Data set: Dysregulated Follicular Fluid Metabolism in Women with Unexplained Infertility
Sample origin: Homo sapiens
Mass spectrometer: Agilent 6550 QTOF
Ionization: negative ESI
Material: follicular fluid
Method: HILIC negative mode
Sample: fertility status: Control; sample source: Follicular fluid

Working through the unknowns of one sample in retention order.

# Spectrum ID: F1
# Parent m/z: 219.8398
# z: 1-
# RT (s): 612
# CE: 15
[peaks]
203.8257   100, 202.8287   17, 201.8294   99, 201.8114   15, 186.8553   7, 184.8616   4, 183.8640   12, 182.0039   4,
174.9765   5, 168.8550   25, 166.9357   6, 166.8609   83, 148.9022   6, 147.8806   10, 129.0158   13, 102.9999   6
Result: Reads as inorganic or metal-containing ion.

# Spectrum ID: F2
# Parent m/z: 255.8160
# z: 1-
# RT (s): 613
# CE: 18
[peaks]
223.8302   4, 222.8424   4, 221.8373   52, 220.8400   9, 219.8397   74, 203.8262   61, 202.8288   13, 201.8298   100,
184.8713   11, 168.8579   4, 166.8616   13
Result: Reads as inorganic or metal-containing ion.

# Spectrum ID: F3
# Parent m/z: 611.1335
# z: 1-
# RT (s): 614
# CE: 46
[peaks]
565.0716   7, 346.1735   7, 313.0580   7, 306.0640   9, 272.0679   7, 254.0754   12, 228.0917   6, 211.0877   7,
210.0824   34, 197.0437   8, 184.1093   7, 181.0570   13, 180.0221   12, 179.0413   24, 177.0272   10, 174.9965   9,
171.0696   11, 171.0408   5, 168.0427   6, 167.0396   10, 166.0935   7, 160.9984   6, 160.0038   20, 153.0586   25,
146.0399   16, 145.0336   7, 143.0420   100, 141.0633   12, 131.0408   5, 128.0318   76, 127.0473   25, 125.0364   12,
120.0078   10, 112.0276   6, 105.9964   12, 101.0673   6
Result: Formula: undetermined. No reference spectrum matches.

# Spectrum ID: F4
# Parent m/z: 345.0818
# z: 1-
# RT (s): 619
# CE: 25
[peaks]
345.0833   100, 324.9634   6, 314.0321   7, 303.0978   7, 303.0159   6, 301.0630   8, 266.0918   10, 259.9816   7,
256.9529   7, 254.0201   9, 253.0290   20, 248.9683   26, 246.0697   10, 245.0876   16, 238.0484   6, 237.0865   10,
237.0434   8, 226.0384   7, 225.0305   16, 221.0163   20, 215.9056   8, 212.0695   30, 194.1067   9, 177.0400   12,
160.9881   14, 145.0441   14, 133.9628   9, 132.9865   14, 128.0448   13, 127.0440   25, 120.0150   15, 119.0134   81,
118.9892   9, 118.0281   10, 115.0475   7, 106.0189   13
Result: Neutral losses: C3H9NO2 to 254.0201. Formula: undetermined. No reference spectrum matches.

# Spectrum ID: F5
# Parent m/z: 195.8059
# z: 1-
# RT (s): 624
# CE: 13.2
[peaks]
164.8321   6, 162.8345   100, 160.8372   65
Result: Reads as inorganic or metal-containing ion.

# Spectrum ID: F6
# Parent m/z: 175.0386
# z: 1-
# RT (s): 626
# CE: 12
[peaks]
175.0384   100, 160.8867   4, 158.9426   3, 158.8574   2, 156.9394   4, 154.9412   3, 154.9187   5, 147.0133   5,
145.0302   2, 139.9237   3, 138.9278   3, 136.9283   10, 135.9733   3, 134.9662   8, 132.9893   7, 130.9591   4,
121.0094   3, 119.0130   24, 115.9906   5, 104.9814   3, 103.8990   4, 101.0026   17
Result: Ion formula probably C10H7O3-.

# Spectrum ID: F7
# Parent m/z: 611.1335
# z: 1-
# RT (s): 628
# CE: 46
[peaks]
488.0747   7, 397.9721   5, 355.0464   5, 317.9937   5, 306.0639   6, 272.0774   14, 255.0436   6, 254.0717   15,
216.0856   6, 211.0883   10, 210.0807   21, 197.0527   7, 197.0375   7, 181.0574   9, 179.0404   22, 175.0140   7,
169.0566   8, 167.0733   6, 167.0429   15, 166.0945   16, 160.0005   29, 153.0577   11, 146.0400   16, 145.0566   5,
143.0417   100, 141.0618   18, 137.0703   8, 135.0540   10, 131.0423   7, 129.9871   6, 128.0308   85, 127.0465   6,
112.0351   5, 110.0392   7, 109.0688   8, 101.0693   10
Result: Formula: undetermined. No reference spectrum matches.

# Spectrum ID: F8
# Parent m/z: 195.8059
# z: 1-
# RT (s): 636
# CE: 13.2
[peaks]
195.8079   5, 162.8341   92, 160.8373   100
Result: Reads as inorganic or metal-containing ion.
